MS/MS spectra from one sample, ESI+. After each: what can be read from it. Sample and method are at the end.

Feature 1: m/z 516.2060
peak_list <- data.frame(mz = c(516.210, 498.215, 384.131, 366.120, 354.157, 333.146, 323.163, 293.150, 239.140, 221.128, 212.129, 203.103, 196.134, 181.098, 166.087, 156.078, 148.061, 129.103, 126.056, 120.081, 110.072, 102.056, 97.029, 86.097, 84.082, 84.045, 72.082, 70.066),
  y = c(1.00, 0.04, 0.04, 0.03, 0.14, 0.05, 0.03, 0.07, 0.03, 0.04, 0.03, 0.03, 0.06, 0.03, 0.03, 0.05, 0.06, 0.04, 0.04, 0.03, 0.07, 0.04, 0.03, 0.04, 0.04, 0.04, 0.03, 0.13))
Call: Small ions: 148.061 C5H10NO4+, 110.072 C5H8N3+, 70.066 C4H8N+. Eluted at 5.6 min.

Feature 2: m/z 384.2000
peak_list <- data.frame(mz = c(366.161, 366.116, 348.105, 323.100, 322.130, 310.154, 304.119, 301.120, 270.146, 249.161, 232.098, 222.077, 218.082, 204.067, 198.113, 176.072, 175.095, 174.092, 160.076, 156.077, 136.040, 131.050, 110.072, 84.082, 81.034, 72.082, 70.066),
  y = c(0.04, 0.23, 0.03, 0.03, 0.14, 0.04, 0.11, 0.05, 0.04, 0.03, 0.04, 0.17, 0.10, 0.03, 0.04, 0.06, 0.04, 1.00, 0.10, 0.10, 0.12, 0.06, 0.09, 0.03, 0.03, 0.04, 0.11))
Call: Small ions: 156.077 C6H10N3O2+, 110.072 C5H8N3+, 70.066 C4H8N+. Eluted at 5.6 min.

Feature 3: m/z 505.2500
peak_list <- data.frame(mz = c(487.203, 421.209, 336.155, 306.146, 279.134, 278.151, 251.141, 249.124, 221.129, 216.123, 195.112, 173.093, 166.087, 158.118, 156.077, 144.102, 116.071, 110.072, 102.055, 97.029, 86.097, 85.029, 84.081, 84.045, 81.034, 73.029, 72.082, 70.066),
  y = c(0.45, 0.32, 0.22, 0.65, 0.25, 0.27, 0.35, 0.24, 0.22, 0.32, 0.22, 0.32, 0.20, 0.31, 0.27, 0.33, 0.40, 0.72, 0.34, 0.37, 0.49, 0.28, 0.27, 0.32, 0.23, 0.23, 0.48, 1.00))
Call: Small ions: 110.072 C5H8N3+, 86.097 C5H12N+, 70.066 C4H8N+. Ranked ion formulas (unconfirmed): C21H37N4O10+, score 0.12. Eluted at 5.6 min.

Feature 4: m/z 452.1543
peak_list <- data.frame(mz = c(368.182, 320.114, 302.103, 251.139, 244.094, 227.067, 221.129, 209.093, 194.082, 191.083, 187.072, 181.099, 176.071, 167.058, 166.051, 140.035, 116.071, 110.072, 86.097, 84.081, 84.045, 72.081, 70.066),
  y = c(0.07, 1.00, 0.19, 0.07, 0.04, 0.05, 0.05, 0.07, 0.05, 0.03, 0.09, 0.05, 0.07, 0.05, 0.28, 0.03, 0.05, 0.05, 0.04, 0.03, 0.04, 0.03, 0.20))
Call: Mass differences fit C5H8O4 to 320.114. Small ions: 70.066 C4H8N+. Eluted at 5.6 min.

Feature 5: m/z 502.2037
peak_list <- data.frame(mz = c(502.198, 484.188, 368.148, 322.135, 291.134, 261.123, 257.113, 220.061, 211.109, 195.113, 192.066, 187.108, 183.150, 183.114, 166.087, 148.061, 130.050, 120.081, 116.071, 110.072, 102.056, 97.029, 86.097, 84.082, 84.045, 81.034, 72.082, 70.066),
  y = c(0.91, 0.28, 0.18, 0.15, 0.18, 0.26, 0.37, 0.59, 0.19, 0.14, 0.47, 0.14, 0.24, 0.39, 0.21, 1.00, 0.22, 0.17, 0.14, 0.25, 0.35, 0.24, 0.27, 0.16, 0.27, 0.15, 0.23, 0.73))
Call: Small ions: 148.061 C5H10NO4+, 102.056 C4H8NO2+, 70.066 C4H8N+. Eluted at 5.6 min.

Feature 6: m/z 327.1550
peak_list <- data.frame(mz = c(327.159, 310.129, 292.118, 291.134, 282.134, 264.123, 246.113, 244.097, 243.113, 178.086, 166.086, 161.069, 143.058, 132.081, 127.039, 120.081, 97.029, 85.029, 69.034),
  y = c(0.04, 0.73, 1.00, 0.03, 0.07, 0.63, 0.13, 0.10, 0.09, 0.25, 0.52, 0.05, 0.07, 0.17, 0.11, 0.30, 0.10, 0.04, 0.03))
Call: Fragments: 166.086 C9H12NO2+, 120.081 C8H10N+. Ion C15H23N2O6+, likely [M+H]+ of C15H22N2O6; structure open. Eluted at 5.6 min.

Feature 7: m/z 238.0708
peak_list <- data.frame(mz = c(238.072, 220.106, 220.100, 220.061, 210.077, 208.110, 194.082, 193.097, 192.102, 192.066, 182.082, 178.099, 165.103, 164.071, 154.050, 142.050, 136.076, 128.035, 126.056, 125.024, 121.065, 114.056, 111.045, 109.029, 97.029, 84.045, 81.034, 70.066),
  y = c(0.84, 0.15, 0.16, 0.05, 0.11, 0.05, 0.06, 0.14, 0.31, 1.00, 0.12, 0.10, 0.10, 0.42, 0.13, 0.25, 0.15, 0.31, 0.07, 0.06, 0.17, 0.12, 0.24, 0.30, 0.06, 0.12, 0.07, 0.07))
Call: Mass differences fit CO to 210.077, CH2O2 to 192.066, C2H2O3 to 164.071, C5H7NO3 to 109.029. Fragment formulas: 192.066 C10H10NO3+, 164.071 C9H10NO2+. Ion C11H12NO5+, likely [M+H]+ of C11H11NO5; structure open. (p = 0.83). Eluted at 5.6 min.

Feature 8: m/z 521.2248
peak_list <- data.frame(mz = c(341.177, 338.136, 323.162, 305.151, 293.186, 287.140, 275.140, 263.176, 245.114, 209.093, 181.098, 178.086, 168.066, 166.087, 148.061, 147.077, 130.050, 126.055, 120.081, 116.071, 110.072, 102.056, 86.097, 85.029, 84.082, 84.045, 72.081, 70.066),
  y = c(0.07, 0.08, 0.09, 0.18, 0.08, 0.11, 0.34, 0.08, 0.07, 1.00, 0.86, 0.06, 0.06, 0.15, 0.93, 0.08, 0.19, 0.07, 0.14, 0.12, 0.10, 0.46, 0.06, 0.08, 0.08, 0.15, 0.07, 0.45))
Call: Small ions: 130.050 C5H8NO3+, 102.056 C4H8NO2+, 70.066 C4H8N+. Ranked ion formulas (unconfirmed): C24H33N4O9+, score 0.16. Eluted at 5.6 min.

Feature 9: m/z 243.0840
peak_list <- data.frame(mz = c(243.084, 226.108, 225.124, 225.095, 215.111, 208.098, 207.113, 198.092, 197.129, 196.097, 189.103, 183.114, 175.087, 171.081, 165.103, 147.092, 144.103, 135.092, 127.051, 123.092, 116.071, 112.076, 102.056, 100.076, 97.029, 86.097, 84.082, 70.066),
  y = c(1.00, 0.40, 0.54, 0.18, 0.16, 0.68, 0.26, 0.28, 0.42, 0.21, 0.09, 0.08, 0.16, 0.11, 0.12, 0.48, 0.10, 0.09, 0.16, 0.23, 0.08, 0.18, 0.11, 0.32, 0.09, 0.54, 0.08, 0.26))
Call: Small ions: 147.092 C9H11N2+, 123.092 C7H11N2+, 100.076 C5H10NO+. Eluted at 5.6 min.

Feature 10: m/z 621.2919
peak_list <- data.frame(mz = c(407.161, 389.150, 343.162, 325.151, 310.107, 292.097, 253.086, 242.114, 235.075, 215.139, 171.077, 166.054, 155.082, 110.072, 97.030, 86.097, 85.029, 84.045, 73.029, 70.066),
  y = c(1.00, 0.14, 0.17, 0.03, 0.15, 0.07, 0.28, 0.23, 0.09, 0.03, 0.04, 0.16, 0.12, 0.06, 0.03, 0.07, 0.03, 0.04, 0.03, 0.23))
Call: Small ions: 155.082 C7H11N2O2+, 86.097 C5H12N+, 70.066 C4H8N+. Eluted at 5.6 min.

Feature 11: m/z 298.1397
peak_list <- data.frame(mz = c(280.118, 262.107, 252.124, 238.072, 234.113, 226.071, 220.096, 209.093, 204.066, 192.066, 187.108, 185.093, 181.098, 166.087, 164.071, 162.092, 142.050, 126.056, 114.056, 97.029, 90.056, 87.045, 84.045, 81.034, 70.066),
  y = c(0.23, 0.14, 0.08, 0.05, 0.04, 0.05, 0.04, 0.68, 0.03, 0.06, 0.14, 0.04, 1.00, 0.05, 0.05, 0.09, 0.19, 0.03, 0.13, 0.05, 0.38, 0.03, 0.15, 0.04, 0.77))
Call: Small ions: 142.050 C6H8NO3+, 90.056 C3H8NO2+, 70.066 C4H8N+. Ranked ion formulas (unconfirmed): C13H20N3O5+, score 0.42. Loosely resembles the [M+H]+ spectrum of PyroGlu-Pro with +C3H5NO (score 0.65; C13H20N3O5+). Eluted at 5.6 min.

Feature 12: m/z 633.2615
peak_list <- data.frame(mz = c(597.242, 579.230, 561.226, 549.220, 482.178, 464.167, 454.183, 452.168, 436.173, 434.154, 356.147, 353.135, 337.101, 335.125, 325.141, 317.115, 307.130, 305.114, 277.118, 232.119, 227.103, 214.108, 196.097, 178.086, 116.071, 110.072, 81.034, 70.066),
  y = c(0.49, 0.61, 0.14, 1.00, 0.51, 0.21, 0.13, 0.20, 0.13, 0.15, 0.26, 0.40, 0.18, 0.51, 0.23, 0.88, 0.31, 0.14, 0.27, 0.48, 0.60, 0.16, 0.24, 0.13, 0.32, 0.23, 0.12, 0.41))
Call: Mass differences fit 2 H2O to 597.242. Small ions: 116.071 C5H10NO2+, 110.072 C5H8N3+, 70.066 C4H8N+. Ranked ion formulas (unconfirmed): C26H41N4O14+, score 0.49. Eluted at 5.6 min.

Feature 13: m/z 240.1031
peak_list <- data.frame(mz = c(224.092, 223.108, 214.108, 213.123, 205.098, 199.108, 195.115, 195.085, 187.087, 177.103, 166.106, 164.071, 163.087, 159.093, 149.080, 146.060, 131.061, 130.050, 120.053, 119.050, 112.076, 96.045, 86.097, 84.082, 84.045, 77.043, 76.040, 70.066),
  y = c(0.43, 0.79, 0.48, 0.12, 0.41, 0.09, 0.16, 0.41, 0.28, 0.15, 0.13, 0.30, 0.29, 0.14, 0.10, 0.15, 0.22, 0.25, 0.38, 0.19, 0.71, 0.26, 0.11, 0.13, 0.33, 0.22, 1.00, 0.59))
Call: Small ions: 96.045 C5H6NO+, 76.040 C2H6NO2+, 70.066 C4H8N+. Eluted at 5.6 min.

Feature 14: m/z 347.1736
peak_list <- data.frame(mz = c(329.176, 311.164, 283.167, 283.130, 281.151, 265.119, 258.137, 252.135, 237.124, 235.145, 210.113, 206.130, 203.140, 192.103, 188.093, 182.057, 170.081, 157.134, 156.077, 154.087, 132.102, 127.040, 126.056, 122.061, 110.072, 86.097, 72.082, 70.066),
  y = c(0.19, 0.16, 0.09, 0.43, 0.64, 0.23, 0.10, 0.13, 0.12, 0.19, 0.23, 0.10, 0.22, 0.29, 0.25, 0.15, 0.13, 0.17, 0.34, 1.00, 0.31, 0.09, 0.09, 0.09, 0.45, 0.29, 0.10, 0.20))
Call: Small ions: 156.077 C6H10N3O2+, 154.087 C8H12NO2+, 110.072 C5H8N3+. Eluted at 5.6 min.

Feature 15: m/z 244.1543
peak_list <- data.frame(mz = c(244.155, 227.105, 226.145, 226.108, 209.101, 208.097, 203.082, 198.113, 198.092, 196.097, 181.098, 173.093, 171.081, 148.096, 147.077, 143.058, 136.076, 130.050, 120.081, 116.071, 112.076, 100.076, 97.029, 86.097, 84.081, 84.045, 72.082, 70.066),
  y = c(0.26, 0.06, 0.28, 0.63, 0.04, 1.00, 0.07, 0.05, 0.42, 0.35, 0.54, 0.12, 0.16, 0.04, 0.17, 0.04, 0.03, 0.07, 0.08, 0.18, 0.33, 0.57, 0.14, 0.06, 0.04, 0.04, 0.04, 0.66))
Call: Mass differences fit H2O to 226.145. Best ion formula, uncertain: C12H22NO4+. The call may need more than this one scan. Eluted at 5.6 min.

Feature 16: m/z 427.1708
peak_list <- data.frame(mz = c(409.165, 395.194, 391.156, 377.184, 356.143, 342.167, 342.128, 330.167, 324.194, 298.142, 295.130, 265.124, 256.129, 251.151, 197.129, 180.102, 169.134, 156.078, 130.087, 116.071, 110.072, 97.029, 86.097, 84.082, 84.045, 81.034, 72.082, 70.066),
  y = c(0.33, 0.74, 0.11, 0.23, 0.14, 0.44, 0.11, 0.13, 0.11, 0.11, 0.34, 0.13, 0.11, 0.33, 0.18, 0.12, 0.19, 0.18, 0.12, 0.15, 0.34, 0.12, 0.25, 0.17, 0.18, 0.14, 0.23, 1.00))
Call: Mass differences fit C5H8O4 to 295.130. Small ions: 110.072 C5H8N3+, 86.097 C5H12N+, 70.066 C4H8N+. Eluted at 5.6 min.

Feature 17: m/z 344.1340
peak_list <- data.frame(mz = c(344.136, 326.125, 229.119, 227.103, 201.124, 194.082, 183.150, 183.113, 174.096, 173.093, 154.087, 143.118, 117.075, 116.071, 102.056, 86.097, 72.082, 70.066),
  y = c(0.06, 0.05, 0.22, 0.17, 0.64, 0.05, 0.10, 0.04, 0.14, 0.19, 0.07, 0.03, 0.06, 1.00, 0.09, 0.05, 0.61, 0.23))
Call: Ion C15H22NO8+, likely [M+H]+ of C15H21NO8; structure open. Likely class: Carboxylic acids and derivatives. This scan alone may not settle the call. (p = 0.90). Eluted at 5.6 min.
Possible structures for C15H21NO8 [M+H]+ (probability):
  N-(1-deoxy-fructopyranos-1-yl)-tyrosine betaine, O=C(O)C(Cc1ccc(O)cc1)NCC1(O)OCC(O)C(O)C1O 0.09
  N-Fructosyl tyrosine, O=C(O)C(Cc1ccc(O)cc1)NCC1(O)OC(CO)C(O)C1O 0.08
  O=CC(NC(Cc1ccc(O)cc1)C(=O)O)C(O)C(O)C(O)CO (in silico) 0.07
  O=C(O)C(Cc1ccc(O)cc1)NCC(=O)C(O)C(O)C(O)CO 0.07
  O=C(O)C(Cc1ccc(O)cc1)NC1(CO)OC(CO)C(O)C1O 0.03
  something else 0.66

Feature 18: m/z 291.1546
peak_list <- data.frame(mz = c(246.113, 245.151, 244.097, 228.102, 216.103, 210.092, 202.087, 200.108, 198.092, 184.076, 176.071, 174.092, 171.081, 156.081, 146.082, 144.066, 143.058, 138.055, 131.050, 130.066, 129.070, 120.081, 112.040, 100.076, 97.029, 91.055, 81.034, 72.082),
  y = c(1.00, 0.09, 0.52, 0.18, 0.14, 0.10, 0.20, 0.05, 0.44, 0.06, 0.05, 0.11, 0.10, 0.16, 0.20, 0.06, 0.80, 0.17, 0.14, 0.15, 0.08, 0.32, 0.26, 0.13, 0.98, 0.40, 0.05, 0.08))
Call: Best ion formula, uncertain: C12H23N2O6+. This ion alone may not settle the call. (p = 0.61). Eluted at 5.6 min.

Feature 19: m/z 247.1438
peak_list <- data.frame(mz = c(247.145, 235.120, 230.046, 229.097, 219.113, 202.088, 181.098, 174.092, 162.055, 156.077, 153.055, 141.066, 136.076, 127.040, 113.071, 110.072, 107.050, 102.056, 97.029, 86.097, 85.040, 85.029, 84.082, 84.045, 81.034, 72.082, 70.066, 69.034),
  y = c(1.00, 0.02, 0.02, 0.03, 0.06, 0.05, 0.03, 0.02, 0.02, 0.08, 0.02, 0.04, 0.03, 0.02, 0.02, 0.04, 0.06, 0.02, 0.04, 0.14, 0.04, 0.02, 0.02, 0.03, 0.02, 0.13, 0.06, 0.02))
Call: Mass differences fit C2H4 to 219.113, C2H7N to 202.088. Best ion formula, uncertain: C14H19N2O2+. This ion alone may not settle the call. (p = 0.73). Eluted at 5.6 min.

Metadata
Source given for the study: cereal vinegar sediment (food)
Instrument: Q Exactive HF-X
Preparation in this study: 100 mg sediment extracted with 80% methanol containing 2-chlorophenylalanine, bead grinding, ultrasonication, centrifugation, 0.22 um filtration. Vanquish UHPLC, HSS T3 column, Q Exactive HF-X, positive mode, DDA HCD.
Sample metadata: method: positive mode, HSS T3, Q Exactive HF-X; extract: 80% methanol; material: cereal vinegar sediment
Title: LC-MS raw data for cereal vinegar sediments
